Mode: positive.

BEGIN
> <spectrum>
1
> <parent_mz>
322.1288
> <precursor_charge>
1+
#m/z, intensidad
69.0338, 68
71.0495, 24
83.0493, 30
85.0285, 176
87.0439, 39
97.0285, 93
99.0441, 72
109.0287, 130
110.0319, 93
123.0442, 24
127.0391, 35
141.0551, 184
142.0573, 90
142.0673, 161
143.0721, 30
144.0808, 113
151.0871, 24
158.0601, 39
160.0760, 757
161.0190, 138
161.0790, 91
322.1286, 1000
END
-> C16H20NO6+; most likely C16H19NO6 as [M+H]+. No structure assigned. Retention 0.4 min.
Peak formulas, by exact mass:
69.0338 C4H5O+
83.0493 C5H7O+
85.0285 C4H5O2+
87.0439 C4H7O2+
97.0285 C5H5O2+
99.0441 C5H7O2+
109.0287 C6H5O2+
127.0391 C6H7O3+
141.0551 C7H9O3+
144.0808 C10H10N+
158.0601 C10H8NO+
160.0760 C10H10NO+
322.1286 C16H20NO6+ precursor

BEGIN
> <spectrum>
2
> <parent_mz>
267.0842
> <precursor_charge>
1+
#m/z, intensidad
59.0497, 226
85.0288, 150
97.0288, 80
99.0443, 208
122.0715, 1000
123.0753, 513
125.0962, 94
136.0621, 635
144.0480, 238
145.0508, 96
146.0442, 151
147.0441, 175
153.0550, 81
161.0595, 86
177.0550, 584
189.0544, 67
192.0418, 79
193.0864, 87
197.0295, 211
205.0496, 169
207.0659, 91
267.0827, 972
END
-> Best ion formula, uncertain: C11H16NaO6+. This scan alone may not settle the call. Retention 0.4 min.
Peak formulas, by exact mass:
59.0497 C3H7O+
85.0288 C4H5O2+
97.0288 C5H5O2+
99.0443 C5H7O2+
147.0441 C9H7O2+
153.0550 C8H9O3+
161.0595 C10H9O2+
177.0550 C10H9O3+ (CH7NaO3 lost)
189.0544 C11H9O3+ (H7NaO3 lost)
193.0864 C11H13O3+ (H3NaO3 lost)
207.0659 C11H11O4+ (H5NaO2 lost)
267.0827 C11H16NaO6+ precursor

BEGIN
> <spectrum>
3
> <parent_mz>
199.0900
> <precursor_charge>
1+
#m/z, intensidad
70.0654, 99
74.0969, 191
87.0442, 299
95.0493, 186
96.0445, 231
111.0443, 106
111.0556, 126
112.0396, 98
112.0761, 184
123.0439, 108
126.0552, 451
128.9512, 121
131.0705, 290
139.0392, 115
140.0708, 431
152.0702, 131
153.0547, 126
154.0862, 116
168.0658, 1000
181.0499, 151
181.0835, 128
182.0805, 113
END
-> Fragments with one fitting formula: 111.0556 C5H7N2O+, 74.0969 C4H12N+, 70.0654 C4H8N+. Formula: undetermined. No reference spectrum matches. Retention 0.4 min.

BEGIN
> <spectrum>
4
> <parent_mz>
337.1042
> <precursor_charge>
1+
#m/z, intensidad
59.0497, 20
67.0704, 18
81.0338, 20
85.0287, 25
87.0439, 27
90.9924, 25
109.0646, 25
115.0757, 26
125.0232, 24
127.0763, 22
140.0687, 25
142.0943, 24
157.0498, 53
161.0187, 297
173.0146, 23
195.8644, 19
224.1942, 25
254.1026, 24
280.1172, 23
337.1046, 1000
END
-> Best ion formula, uncertain: C18H18NaO5+. This scan alone may not settle the call. Retention 0.4 min.

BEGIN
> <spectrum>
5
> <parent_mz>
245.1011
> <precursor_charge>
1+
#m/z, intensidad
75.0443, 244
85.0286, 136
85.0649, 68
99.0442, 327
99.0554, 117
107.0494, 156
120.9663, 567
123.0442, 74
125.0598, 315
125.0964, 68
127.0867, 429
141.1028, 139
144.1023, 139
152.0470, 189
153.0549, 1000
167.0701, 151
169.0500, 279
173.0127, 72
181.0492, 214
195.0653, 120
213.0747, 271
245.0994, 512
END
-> Mass differences fit CH4O to 213.0747, C6H10O4 to 99.0442. Fragments with one fitting formula: 99.0554 C4H7N2O+, 85.0286 C4H5O2+, 75.0443 C3H7O2+. Formula: undetermined. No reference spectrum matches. Retention 0.4 min.

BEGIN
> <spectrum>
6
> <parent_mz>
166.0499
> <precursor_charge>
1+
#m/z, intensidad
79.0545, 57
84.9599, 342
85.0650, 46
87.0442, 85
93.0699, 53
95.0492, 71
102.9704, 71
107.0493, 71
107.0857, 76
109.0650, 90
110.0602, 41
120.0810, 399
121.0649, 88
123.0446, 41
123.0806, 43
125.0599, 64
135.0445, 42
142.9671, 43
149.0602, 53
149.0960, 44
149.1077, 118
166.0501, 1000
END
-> Best ion formula, uncertain: C8H8NO3+. Retention 0.5 min.

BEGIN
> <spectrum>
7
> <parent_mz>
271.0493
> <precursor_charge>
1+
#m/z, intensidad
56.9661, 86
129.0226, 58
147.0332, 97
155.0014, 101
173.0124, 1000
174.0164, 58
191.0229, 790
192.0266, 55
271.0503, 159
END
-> Reads as metal adduct ion. Retention 0.5 min.

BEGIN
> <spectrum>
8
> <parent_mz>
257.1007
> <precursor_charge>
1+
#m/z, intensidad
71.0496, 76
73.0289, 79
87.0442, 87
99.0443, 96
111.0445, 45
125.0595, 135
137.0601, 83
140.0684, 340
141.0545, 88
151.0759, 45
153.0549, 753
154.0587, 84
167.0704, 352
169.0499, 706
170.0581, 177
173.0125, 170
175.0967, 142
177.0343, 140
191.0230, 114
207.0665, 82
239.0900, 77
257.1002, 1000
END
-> Best ion formula, uncertain: C12H17O6+. Retention 0.5 min.
Peak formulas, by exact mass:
71.0496 C4H7O+
73.0289 C3H5O2+
87.0442 C4H7O2+
99.0443 C5H7O2+
111.0445 C6H7O2+
125.0595 C7H9O2+
137.0601 C8H9O2+
141.0545 C7H9O3+
151.0759 C9H11O2+
153.0549 C8H9O3+
167.0704 C9H11O3+ (C3H6O3 lost)
169.0499 C8H9O4+ (C4H8O2 lost)
170.0581 C8H10O4+•
175.0967 C8H15O4+ (C4H2O2 lost)
207.0665 C11H11O4+ (CH6O2 lost)
239.0900 C12H15O5+ (H2O lost)
257.1002 C12H17O6+ precursor

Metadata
Organism or sample type: Homo sapiens
Acquired on: Q Exactive
Time: day 14
Method: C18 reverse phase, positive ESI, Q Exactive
Extract: ethanol-water (9:1)
Material: arm skin swab
Tags: SEED, untargeted metabolomics, fecal
